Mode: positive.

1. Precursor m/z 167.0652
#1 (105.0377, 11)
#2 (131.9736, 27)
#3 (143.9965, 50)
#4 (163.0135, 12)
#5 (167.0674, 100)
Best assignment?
Tentative composition C5H7N6O+. A better scan would help confirm this. RT 48 s.

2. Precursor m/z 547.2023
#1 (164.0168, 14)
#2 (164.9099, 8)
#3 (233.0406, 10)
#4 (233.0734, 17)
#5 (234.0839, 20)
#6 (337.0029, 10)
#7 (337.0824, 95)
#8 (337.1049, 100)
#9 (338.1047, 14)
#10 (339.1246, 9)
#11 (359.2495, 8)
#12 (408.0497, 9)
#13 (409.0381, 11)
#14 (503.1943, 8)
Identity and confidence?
Ranked ion formulas (unconfirmed): C25H31N4O10+ (82% of fragment height). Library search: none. RT 88 s.

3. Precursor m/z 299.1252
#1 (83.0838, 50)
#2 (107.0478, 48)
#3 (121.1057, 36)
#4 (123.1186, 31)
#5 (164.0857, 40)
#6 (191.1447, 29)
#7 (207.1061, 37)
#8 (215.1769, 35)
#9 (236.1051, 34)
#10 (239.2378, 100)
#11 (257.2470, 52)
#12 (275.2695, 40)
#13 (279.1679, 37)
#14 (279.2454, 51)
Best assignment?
Fragments with one fitting formula: 123.1186 C9H15+, 83.0838 C6H11+. Formula: undetermined. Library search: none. RT 275 s.

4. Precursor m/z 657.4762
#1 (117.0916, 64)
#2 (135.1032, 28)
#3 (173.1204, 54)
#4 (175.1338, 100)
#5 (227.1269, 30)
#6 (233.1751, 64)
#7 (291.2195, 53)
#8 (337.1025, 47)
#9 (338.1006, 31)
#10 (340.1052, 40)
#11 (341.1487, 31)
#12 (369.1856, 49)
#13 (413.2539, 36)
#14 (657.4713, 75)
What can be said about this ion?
Tentative composition C33H69O12+. The call may need more than this one scan. RT 319 s.

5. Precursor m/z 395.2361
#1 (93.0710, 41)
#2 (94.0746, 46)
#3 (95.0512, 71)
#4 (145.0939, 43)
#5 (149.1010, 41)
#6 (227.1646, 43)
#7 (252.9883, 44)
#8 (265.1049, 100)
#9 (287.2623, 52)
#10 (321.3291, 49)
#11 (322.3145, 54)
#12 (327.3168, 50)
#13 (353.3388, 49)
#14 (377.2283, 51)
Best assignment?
Mass differences fit H2O to 377.2283. Fragments with one fitting formula: 93.0710 C7H9+. Formula: undetermined. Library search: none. RT 452 s.

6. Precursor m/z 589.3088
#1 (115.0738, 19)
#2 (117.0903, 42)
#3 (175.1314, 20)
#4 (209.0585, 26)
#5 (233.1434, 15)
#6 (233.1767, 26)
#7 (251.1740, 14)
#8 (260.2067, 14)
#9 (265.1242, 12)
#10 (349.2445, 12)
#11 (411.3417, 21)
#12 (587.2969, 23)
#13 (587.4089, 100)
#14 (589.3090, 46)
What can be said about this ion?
Formula: undetermined. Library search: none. RT 455 s.

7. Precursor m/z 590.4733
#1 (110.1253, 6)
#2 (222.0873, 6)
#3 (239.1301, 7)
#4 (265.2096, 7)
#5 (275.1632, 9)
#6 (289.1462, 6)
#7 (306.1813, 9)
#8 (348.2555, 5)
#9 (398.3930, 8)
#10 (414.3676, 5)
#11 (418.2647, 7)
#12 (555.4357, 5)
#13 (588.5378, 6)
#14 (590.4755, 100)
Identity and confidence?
[M+Na]+ of C34H65NO5; a weak lead is CC(C)CCCCCCCCCCCC(=O)OC(CCCCCCCCCCCC(C)C)CC(=O)NCC(=O)O or something close to it. Class: Carboxylic acids and derivatives. Another ion of the same compound would help confirm this. Confidence 0.52. RT 581 s.
Annotated peaks: 590.4755 = C34H65NNaO5+ precursor; 414.3676 = C26H49NNaO+

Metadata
Species: Homo sapiens
MS platform: maXis
Method: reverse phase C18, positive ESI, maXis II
Clinical group: deceased
Material: skin swab
Extract: 80% methanol
Treatment: decomposition of donor body outdoors
Data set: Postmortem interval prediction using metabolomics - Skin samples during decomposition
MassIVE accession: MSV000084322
